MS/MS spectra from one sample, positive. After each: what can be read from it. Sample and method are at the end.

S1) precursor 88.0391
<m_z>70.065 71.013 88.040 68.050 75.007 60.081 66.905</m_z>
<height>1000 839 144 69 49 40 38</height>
Ion formula C3H6NO2+; adduct and structure open. The spectrum may be mixed. tR 1184 s. CE 53.

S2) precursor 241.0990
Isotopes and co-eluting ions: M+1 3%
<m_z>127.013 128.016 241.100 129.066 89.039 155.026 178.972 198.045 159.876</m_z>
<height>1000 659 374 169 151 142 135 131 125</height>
Unknown. tR 1184 s. CE 53.

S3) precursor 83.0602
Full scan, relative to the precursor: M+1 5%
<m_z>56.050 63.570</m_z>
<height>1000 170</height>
Tentatively Fomepizole, Cc1cn[nH]c1 (C4H6N2, [M+H]+). A better scan would help confirm this. (p = 0.60). tR 1183 s. CE 53.
Assigned peaks: 56.050: C3H6N+ (loss of HCN)
Chance of each structure for C4H6N2 [M+H]+: Fomepizole, Cc1cn[nH]c1 (0.60) | 4-methylimidazole, Cc1cnc[nH]1 (0.08) | something else (0.32)

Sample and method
Organism: Rattus norvegicus
Instrument: Thermo Q Exactive Orbitrap
Time: 3 weeks treatment
Health: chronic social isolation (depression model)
Material: serum
Treatment: vehicle (saline)
This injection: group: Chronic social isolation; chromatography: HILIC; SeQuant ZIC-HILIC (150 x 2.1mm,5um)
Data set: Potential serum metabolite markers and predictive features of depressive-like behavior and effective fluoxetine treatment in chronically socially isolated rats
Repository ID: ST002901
